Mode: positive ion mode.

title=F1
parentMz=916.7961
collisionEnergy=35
93.0696 [4] (C7H9+)
95.0853 [8] (C7H11+)
97.1008 [2]
107.0852 [4] (C8H11+)
109.1009 [7] (C8H13+)
121.1009 [6] (C9H13+)
123.1165 [3]
135.1165 [5] (C10H15+)
149.1322 [3]
151.1113 [3]
261.2207 [4]
265.2524 [3]
277.2159 [16] (C18H29O2+)
279.2314 [4]
339.2894 [4] (C21H39O3+)
493.3885 [4] (C30H53O5+)
599.5032 [7] (C39H67O4+)
603.5347 [59] (C39H71O4+)
605.5501 [13] (C39H73O4+)
615.4980 [27] (C39H67O5+)
617.5137 [100] (C39H69O5+)
881.7589 [3]
Result: Best ion formula, uncertain: C57H106NO7+. tR 11.3 min.

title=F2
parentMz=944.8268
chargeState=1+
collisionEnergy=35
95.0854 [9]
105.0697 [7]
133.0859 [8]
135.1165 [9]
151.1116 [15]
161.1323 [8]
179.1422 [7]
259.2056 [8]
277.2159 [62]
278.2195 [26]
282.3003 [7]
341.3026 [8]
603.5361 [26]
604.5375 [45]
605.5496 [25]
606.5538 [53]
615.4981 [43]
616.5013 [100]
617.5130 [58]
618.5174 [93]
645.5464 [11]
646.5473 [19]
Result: Best ion formula, uncertain: C59H110NO7+. tR 11.2 min.

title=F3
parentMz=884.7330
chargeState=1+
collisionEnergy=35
93.0697 [6] (C7H9+)
95.0854 [11] (C7H11+)
107.0490 [5] (C7H7O+)
107.0854 [5] (C8H11+)
109.1010 [7] (C8H13+)
121.1010 [9] (C9H13+)
135.1167 [8] (C10H15+)
151.1116 [15] (C10H15O+)
163.1116 [8] (C11H15O+)
177.1273 [21] (C12H17O+)
247.2057 [5] (C17H27O+)
257.1902 [5] (C18H25O+)
275.2005 [100] (C18H27O2+)
311.2580 [6] (C19H35O3+)
331.2268 [21] (C21H31O3+)
573.4879 [8] (C37H65O4+)
575.5034 [88] (C37H67O4+)
585.4515 [74] (C37H61O5+)
613.4827 [67] (C39H65O5+)
849.6958 [11] (C55H93O6+)
867.7066 [47] (C55H95O7+)
884.7393 [29] (precursor)
Result: Best ion formula, uncertain: C55H98NO7+. tR 11.3 min.

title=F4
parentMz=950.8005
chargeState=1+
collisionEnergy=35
95.0853 [24] (C7H11+)
107.0851 [10] (C8H11+)
109.1009 [24] (C8H13+)
121.1008 [15] (C9H13+)
122.8708 [11]
135.1166 [14] (C10H15+)
136.9765 [12]
137.1326 [12] (C10H17+)
203.8475 [14]
296.3055 [14]
331.8534 [18]
493.3859 [20] (C30H53O5+)
521.4225 [18]
577.5186 [91] (C37H69O4+)
591.4979 [43] (C37H67O5+)
601.5173 [25] (C39H69O4+)
602.5217 [28]
603.5291 [55]
604.5367 [23]
605.5431 [33]
617.5139 [100] (C39H69O5+)
774.6672 [17]
Result: Best ion formula, uncertain: C57H108NO9+. tR 11.3 min.

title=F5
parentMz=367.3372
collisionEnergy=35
93.0728 [40]
95.0853 [46] (C7H11+)
133.1006 [59] (C10H13+)
159.1167 [55] (C12H15+)
161.1311 [44] (C12H17+)
245.0375 [44]
367.3361 [100] (precursor)
Result: Tentatively 4beta-hydroxy-cholesterol (LMST01010014), CC(C)CCCC(C)C1CCC2C3CC=C4C(O)C(O)CCC4(C)C3CCC12C or a related isomer (C27H46O2, [M+H-2H2O]+). Class: Steroids and steroid derivatives. A better scan would help confirm this. The spectrum may be mixed. tR 11.3 min.
Structure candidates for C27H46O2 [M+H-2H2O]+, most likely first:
  0.07 4beta-hydroxy-cholesterol (LMST01010014), CC(C)CCCC(C)C1CCC2C3CC=C4C(O)C(O)CCC4(C)C3CCC12C
  0.03 CC(C)CCCC(C)C1CCC2C3CC=C4CC(O)CCC4(C)C3CC(O)C12C
  0.90 other

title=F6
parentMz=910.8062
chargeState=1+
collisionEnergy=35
93.0696 [3]
95.0852 [15] (C7H11+)
97.1009 [3]
109.1008 [9] (C8H13+)
121.1010 [2]
123.1164 [3]
125.0957 [8] (C8H13O+)
137.1321 [3]
239.2363 [3]
245.2259 [4]
263.2365 [10] (C18H31O+)
313.2733 [7] (C19H37O3+)
341.3050 [7] (C21H41O3+)
575.5031 [38]
577.5155 [4]
578.5222 [4]
579.5339 [100] (C37H71O4+)
591.4976 [13]
603.5347 [32]
605.5494 [3]
607.5665 [2]
619.5296 [16]
Result: Best ion formula, uncertain: C55H108NO8+. tR 11.2 min.

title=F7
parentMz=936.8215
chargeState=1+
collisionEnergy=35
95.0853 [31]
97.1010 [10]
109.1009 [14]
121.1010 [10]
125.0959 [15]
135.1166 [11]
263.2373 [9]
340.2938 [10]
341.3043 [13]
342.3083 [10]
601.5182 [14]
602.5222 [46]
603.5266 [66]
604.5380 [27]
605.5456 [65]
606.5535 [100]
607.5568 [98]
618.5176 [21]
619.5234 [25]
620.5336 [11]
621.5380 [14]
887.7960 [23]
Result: Best ion formula, uncertain: C57H110NO8+. tR 11.3 min.

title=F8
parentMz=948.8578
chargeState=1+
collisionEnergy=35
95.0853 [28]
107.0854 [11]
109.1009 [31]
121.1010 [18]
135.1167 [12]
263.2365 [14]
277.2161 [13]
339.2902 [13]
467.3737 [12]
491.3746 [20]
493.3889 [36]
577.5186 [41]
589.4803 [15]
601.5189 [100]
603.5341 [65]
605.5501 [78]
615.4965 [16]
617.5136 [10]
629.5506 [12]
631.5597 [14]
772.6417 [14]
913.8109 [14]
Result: By mass alone: 135.1167 C10H15+, 121.1010 C9H13+, 109.1009 C8H13+, 107.0854 C8H11+, 95.0853 C7H11+. Formula: undetermined. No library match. tR 11.3 min.

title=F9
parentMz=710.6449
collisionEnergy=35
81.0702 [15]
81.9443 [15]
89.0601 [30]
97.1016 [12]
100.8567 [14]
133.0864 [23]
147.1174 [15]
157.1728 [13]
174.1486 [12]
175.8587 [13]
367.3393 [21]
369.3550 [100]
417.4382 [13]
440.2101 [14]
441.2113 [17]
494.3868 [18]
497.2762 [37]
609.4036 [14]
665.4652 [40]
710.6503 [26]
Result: By mass alone: 174.1486 C9H20NO2+, 97.1016 C7H13+, 89.0601 C4H9O2+, 81.0702 C6H9+. Formula: undetermined. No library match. tR 11.2 min.

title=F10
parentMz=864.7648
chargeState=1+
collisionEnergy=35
93.0695 [4]
95.0851 [11] (C7H11+)
109.1007 [9] (C8H13+)
121.1007 [4]
123.1164 [4]
239.2367 [4]
261.2211 [6] (C18H29O+)
279.2313 [6] (C18H31O2+)
311.2578 [3]
313.2731 [7] (C19H37O3+)
339.2894 [4] (C21H39O3+)
465.3561 [3]
467.3734 [7] (C28H51O5+)
547.4722 [9] (C35H63O4+)
549.4876 [23] (C35H65O4+)
551.5027 [60] (C35H67O4+)
563.4661 [7] (C35H63O5+)
565.4827 [5] (C35H65O5+)
573.4872 [15]
575.5029 [15] (C37H67O4+)
577.5182 [34] (C37H69O4+)
591.4977 [100] (C37H67O5+)
Result: Best ion formula, uncertain: C53H102NO7+. tR 11.2 min.

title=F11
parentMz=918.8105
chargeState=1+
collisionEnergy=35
93.0697 [5] (C7H9+)
95.0852 [13] (C7H11+)
109.1008 [8] (C8H13+)
121.1010 [6] (C9H13+)
135.1164 [7] (C10H15+)
169.1223 [5] (C10H17O2+)
265.2529 [5] (C18H33O+)
277.2162 [5] (C18H29O2+)
339.2893 [4] (C21H39O3+)
577.5195 [15] (C37H69O4+)
589.4860 [4]
591.4983 [11] (C37H67O5+)
601.5178 [12] (C39H69O4+)
603.5342 [53] (C39H71O4+)
604.5383 [8]
605.5463 [26]
616.4983 [5]
617.5121 [40] (C39H69O5+)
618.5170 [19]
619.5275 [100] (C39H71O5+)
645.5442 [9] (C41H73O5+)
918.8150 [5] (precursor)
Result: Best ion formula, uncertain: C57H108NO7+. tR 11.3 min.

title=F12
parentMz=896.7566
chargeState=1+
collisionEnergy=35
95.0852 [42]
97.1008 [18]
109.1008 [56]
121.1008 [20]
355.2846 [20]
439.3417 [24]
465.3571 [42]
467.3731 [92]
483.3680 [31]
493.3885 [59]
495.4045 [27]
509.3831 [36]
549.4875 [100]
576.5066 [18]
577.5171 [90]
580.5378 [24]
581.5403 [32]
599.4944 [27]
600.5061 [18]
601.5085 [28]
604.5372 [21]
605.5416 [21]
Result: By mass alone: 121.1008 C9H13+, 109.1008 C8H13+, 97.1008 C7H13+, 95.0852 C7H11+. Formula: undetermined. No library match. tR 11.3 min.

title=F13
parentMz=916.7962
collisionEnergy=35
93.0697 [4] (C7H9+)
95.0853 [8] (C7H11+)
97.1010 [3]
107.0853 [4]
109.1009 [5] (C8H13+)
121.1009 [6] (C9H13+)
135.1166 [6] (C10H15+)
149.1322 [3]
151.1115 [2]
169.1220 [2]
261.2210 [5] (C18H29O+)
265.2524 [3]
277.2159 [16] (C18H29O2+)
279.2314 [6] (C18H31O2+)
339.2892 [4] (C21H39O3+)
493.3884 [6] (C30H53O5+)
599.5025 [8] (C39H67O4+)
603.5341 [57] (C39H71O4+)
605.5500 [12] (C39H73O4+)
615.4977 [18] (C39H67O5+)
617.5131 [100] (C39H69O5+)
619.5286 [2]
Result: Best ion formula, uncertain: C57H106NO7+. tR 11.2 min.

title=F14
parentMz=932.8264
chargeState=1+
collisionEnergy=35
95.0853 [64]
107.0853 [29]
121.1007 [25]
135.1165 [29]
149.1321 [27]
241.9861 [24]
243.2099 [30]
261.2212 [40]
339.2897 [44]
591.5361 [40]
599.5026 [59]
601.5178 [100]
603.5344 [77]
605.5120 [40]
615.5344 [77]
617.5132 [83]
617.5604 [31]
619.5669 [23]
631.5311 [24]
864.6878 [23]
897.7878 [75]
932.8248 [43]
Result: Mass differences fit H2O + NH3 to 897.7878. By mass alone: 149.1321 C11H17+, 135.1165 C10H15+, 121.1007 C9H13+, 107.0853 C8H11+, 95.0853 C7H11+. Formula: undetermined. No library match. tR 11.3 min.

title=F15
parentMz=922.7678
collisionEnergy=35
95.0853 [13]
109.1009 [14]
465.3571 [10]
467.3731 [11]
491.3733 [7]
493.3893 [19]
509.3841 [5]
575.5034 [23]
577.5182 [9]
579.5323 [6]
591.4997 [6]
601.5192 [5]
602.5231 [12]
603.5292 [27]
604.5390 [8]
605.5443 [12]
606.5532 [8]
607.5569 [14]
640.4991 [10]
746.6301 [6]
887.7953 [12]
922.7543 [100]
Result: By mass alone: 109.1009 C8H13+, 95.0853 C7H11+. Formula: undetermined. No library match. tR 11.2 min.

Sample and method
Organism: Homo sapiens
Instrument: Obitrap ID-X Tribrid
Time: 2-10 days (fresh, pre-placement)
Clinical group: deceased body donor
Material: tibial bone
Decomposition stage: Fresh
Method: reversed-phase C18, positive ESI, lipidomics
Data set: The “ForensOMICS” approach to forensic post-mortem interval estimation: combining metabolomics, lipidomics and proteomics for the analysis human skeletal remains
